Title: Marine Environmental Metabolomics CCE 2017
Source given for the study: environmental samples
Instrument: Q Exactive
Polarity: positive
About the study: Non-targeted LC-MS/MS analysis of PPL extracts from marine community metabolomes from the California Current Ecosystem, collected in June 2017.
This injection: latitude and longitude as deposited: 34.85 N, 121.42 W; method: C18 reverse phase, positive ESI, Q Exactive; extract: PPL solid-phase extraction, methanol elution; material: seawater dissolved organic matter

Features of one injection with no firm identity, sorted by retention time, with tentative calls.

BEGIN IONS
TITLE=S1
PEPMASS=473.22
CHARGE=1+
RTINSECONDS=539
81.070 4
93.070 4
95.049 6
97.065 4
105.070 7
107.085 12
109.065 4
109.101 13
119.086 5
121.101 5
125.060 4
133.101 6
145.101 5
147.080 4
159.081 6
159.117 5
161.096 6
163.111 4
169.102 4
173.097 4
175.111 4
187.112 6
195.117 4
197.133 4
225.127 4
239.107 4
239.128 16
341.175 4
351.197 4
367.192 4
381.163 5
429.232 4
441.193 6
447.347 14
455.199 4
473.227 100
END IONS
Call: By mass alone: 169.102 C13H13+, 159.117 C12H15+, 145.101 C11H13+, 133.101 C10H13+, 125.060 C7H9O2+, 121.101 C9H13+, 119.086 C9H11+, 109.101 C8H13+, 109.065 C7H9O+, 107.085 C8H11+, 105.070 C8H9+, 97.065 C6H9O+, 95.049 C6H7O+, 93.070 C7H9+, 81.070 C6H9+.

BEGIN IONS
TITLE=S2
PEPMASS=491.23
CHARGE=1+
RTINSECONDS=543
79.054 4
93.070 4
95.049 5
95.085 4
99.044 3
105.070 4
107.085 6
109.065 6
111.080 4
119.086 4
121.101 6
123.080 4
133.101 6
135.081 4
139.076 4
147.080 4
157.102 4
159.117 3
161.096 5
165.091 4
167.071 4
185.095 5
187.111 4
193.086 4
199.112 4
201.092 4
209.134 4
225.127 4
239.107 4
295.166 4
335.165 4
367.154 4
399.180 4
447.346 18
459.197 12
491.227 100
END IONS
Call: By mass alone: 159.117 C12H15+, 139.076 C8H11O2+, 135.081 C9H11O+, 133.101 C10H13+, 123.080 C8H11O+, 121.101 C9H13+, 119.086 C9H11+, 111.080 C7H11O+, 109.065 C7H9O+, 107.085 C8H11+, 105.070 C8H9+, 99.044 C5H7O2+, 95.085 C7H11+, 95.049 C6H7O+, 93.070 C7H9+, 79.054 C6H7+.

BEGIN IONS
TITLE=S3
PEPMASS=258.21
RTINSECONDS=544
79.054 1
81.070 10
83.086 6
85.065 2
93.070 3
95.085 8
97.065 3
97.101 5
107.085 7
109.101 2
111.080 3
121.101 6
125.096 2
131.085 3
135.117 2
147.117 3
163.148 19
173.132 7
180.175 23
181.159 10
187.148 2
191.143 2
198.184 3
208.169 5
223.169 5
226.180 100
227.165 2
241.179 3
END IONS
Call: No confident match or formula.

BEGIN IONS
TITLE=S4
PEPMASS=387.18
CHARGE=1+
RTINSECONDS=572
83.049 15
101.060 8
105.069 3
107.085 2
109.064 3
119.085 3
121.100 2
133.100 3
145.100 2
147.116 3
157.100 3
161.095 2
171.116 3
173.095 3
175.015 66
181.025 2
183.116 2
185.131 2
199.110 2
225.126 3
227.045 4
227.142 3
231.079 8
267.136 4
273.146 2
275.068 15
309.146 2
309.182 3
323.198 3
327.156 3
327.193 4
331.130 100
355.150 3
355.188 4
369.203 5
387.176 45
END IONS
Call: By mass alone: 101.060 C5H9O2+, 83.049 C5H7O+.

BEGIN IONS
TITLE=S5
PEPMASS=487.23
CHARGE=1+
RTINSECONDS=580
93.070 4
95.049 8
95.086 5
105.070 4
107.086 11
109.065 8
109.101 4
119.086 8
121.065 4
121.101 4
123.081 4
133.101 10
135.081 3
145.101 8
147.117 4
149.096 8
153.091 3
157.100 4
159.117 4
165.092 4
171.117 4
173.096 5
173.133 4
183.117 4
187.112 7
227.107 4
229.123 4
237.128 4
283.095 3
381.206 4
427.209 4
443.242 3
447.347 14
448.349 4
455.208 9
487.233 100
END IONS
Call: By mass alone: 173.133 C13H17+, 171.117 C13H15+, 159.117 C12H15+, 149.096 C10H13O+, 147.117 C11H15+, 145.101 C11H13+, 135.081 C9H11O+, 133.101 C10H13+, 123.081 C8H11O+, 121.101 C9H13+, 121.065 C8H9O+, 119.086 C9H11+, 109.101 C8H13+, 109.065 C7H9O+, 107.086 C8H11+, 105.070 C8H9+, 95.086 C7H11+, 95.049 C6H7O+, 93.070 C7H9+.

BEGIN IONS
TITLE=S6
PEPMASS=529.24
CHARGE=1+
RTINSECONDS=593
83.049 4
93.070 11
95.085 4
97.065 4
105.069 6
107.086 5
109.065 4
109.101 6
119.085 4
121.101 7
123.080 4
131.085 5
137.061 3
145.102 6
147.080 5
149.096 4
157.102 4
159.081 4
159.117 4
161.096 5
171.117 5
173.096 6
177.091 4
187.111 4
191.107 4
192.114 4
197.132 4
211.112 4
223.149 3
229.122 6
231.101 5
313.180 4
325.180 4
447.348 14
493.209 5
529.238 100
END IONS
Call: By mass alone: 171.117 C13H15+, 159.117 C12H15+, 149.096 C10H13O+, 145.102 C11H13+, 131.085 C10H11+, 123.080 C8H11O+, 121.101 C9H13+, 119.085 C9H11+, 109.101 C8H13+, 109.065 C7H9O+, 107.086 C8H11+, 105.069 C8H9+, 97.065 C6H9O+, 95.085 C7H11+, 93.070 C7H9+, 83.049 C5H7O+.

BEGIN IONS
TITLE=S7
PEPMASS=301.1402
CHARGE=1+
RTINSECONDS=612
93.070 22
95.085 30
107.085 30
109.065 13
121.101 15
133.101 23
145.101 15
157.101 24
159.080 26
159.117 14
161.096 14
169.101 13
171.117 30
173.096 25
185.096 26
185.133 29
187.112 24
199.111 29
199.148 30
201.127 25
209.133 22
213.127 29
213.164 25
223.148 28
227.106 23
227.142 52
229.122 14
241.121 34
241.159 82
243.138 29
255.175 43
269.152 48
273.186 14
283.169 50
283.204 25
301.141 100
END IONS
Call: By mass alone: 171.117 C13H15+, 159.117 C12H15+, 145.101 C11H13+, 133.101 C10H13+, 121.101 C9H13+, 109.065 C7H9O+, 107.085 C8H11+, 95.085 C7H11+, 93.070 C7H9+.

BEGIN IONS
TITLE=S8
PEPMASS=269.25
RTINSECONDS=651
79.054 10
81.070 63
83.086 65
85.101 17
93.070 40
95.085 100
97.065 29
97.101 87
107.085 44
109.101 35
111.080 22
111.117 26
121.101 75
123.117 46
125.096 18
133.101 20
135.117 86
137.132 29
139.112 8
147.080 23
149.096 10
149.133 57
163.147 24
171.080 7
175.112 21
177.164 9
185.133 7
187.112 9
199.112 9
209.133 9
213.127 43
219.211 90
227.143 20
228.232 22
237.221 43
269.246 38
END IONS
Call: Unknown.

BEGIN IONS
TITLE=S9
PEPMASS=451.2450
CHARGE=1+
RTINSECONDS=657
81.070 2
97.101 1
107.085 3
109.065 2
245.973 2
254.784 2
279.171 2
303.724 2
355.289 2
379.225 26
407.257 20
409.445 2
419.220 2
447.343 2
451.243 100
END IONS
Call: By mass alone: 109.065 C7H9O+, 107.085 C8H11+, 97.101 C7H13+, 81.070 C6H9+.

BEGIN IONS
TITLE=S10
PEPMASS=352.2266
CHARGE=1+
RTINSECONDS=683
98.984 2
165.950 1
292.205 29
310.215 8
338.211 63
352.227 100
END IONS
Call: Unassigned.
